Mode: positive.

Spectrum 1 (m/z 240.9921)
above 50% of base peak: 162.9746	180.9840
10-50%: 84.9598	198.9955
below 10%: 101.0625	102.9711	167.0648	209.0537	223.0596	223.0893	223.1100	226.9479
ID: Reads as inorganic or metal-containing ion. Retention time: 4.1 min.

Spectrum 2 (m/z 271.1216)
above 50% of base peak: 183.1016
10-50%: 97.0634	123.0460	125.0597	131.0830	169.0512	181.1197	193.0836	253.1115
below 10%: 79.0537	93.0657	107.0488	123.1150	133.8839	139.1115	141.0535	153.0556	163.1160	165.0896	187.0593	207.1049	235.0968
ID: Precursor loses H2O to 253.1115. Formula candidates: C14H15N4O2+ 0.17. Retention time: 4.1 min.

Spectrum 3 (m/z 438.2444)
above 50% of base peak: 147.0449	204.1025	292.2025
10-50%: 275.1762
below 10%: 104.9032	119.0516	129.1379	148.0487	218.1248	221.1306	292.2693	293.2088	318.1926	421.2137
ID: [M+H]+ of C25H31N3O4; best candidate, uncertain: Dicoumaroyl Spermidine, O=C(C=Cc1ccc(O)cc1)NCCCCNCCCNC(=O)C=Cc1ccc(O)cc1. Retention time: 4.1 min.
Fragment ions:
- 421.2137: C25H29N2O4+ (NH3 lost)
- 292.2025: C16H26N3O2+
- 275.1762: C16H23N2O2+
- 221.1306: C12H17N2O2+
- 204.1025: C12H14NO2+
- 147.0449: C9H7O2+
- 129.1379: C7H17N2+
Candidates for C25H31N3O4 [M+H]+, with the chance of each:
- Dicoumaroyl Spermidine, O=C(C=Cc1ccc(O)cc1)NCCCCNCCCNC(=O)C=Cc1ccc(O)cc1 (0.51)
- O=C1CC(c2ccc(O)cc2)NCCCN(C(=O)C=Cc2ccc(O)cc2)CCCCN1 (0.09)
- O=C1CC(c2ccc(O)cc2)NCCCCN(C(=O)C=Cc2ccc(O)cc2)CCCN1 (in silico) (0.03)
- not listed (0.37)

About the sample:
Acquired on: Maxis II HD Bruker q-TOF
Run details: material: NIH natural products library plate 15; method: filtering window 1 Da
Title: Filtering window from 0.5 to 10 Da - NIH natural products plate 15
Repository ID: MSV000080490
